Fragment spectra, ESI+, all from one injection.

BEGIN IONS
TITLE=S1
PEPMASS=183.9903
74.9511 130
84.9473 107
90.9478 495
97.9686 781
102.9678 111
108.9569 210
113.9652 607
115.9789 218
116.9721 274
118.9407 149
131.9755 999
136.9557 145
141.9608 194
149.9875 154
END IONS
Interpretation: Reads as inorganic or metal-containing ion. Eluted at 9.4 min.

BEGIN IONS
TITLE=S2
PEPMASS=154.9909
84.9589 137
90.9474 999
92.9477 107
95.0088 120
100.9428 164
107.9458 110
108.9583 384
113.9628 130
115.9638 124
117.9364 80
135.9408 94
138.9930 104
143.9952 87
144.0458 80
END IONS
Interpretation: Reads as inorganic or metal-containing ion. A better scan would help confirm this. Eluted at 9.4 min.

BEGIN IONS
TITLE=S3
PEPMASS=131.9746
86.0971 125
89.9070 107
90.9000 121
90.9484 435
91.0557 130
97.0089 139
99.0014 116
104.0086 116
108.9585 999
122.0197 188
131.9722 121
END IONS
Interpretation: Reads as inorganic or metal-containing ion. Eluted at 9.6 min.

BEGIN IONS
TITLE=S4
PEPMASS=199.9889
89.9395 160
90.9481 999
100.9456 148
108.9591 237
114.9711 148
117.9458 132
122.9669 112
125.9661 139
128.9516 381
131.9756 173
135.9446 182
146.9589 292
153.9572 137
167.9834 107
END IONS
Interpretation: Reads as inorganic or metal-containing ion. A better scan would help confirm this. Eluted at 9.6 min.

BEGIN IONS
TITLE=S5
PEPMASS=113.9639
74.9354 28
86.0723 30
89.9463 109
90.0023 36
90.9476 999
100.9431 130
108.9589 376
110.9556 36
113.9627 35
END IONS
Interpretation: Reads as inorganic or metal-containing ion. Eluted at 9.6 min.

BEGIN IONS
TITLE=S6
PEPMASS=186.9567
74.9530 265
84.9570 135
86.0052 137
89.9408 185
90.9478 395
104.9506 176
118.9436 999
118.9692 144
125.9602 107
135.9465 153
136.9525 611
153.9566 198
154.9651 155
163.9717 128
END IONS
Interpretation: Reads as inorganic or metal-containing ion. A better scan would help confirm this. Eluted at 9.6 min.

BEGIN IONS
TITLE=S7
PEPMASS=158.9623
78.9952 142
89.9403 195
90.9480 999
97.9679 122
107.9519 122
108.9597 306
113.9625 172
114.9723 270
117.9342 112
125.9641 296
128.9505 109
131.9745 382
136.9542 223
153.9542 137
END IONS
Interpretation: Reads as inorganic or metal-containing ion. Eluted at 9.7 min.

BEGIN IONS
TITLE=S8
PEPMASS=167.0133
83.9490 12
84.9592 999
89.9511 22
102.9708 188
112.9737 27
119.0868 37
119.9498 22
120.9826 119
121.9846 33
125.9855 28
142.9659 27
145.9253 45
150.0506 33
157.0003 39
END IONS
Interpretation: Reads as inorganic or metal-containing ion. Eluted at 9.7 min.

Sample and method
Organism: Mus musculus
Mass spectrometer: maXis
Sample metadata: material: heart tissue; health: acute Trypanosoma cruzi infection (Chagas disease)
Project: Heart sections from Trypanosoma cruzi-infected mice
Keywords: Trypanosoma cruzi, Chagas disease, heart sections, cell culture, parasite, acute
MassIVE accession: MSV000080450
